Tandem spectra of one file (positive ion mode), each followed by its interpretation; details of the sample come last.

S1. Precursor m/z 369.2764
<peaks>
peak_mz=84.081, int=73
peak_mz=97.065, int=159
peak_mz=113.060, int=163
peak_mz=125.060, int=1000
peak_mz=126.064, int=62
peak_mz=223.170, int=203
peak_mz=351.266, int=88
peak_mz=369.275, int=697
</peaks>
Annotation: Likely formula C20H36N2O4 ([M+H]+, ion C20H37N2O4+). Retention time: 8.3 min.
Assigned peaks: 84.081 C5H10N+ | 97.065 C6H9O+ | 113.060 C6H9O2+ | 125.060 C7H9O2+ | 223.170 C14H23O2+ | 351.266 C20H35N2O3+ | 369.275 C20H37N2O4+ (precursor)

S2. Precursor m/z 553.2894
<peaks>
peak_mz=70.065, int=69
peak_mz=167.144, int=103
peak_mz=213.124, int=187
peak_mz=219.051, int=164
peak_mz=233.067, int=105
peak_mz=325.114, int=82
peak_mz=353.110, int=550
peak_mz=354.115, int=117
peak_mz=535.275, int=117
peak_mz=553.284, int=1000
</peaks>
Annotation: Small ions: 167.144 C11H19O+, 70.065 C4H8N+. Retention time: 7.9 min.

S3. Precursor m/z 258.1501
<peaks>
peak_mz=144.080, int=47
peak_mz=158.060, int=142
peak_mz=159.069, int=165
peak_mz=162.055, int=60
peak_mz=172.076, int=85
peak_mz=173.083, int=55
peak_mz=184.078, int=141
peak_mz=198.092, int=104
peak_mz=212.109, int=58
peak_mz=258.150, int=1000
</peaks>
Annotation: Likely formula C16H19NO2 ([M+H]+, ion C16H20NO2+). Likely class: Quinolines and derivatives. Retention time: 8.5 min.
Assigned peaks: 144.080 C10H10N+ | 158.060 C10H8NO+ | 159.069 C10H9NO+• | 162.055 C9H8NO2+ | 172.076 C11H10NO+ | 173.083 C11H11NO+• | 198.092 C13H12NO+ | 212.109 C14H14NO+ | 258.150 C16H20NO2+ (precursor)
Chance of each structure for C16H19NO2 [M+H]+: 0.09 CCCCCC=Cc1cc(O)c2ccccc2[n+]1[O-] (in silico) | 0.05 3-[(E)-hept-2-enyl]-1-hydroxyquinolin-4-one, CCCCC=CCc1cn(O)c2ccccc2c1=O | 0.86 other

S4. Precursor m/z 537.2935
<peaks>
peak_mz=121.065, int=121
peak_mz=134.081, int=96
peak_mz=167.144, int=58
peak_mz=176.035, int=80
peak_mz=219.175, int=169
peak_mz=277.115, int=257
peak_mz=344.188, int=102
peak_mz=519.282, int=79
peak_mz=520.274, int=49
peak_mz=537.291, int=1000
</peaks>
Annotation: Tentative formulas, best first: C26H41N4O8+ (92% of fragment height). Neutral losses: H2O to 519.282. Small ions: 134.081 C5H12NO3+. Retention time: 8.5 min.

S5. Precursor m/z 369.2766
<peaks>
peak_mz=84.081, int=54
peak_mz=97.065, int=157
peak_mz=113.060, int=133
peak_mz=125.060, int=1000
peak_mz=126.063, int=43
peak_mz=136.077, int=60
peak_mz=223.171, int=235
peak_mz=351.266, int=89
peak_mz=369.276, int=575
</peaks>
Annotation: Likely formula C20H36N2O4 ([M+H]+, ion C20H37N2O4+). Retention time: 8.3 min.
Assigned peaks: 84.081 C5H10N+ | 97.065 C6H9O+ | 113.060 C6H9O2+ | 125.060 C7H9O2+ | 136.077 C8H10NO+ | 223.171 C14H23O2+ | 351.266 C20H35N2O3+ | 369.276 C20H37N2O4+ (precursor)

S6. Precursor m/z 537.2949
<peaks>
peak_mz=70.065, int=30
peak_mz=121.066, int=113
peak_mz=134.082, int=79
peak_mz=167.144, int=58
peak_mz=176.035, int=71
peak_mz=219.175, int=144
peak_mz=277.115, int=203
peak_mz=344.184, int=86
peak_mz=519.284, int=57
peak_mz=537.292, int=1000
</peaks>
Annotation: Tentative formulas, best first: C29H42N2NaO6+ (100% of fragment height). Neutral losses: H2O to 519.284. Small ions: 167.144 C11H19O+, 134.082 C5H12NO3+, 121.066 C8H9O+, 70.065 C4H8N+. Retention time: 8.5 min.

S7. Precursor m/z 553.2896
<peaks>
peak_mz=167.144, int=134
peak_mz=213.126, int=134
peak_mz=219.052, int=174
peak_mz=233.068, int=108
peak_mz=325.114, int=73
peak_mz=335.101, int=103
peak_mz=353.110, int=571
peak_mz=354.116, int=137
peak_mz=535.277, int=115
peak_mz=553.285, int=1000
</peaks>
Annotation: Tentative formulas, best first: C29H42N2NaO7+ (89% of fragment height). If right, neutral C29H42N2O7, [M+Na]+. If C29H42N2NaO7+: main product ions: 535.277 C29H40N2NaO6+, 353.110 C17H18N2NaO5+, 335.101 C17H16N2NaO4+, 325.114 C16H18N2NaO4+, 233.068 C13H10N2NaO+, 167.144 C11H19O+. Neutral losses: H2O to 535.277. Retention time: 7.9 min.

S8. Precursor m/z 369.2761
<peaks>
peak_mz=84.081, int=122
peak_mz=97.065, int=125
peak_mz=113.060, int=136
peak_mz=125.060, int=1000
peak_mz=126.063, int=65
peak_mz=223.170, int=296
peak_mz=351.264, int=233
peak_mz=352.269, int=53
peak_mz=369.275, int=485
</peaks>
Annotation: Likely formula C20H36N2O4 ([M+H]+, ion C20H37N2O4+). Retention time: 8.5 min.
Assigned peaks: 84.081 C5H10N+ | 97.065 C6H9O+ | 113.060 C6H9O2+ | 125.060 C7H9O2+ | 223.170 C14H23O2+ | 351.264 C20H35N2O3+ | 369.275 C20H37N2O4+ (precursor)

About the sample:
Species: Burkholderia thailandensis
Acquired on: impact II
Material: bacterial culture extract
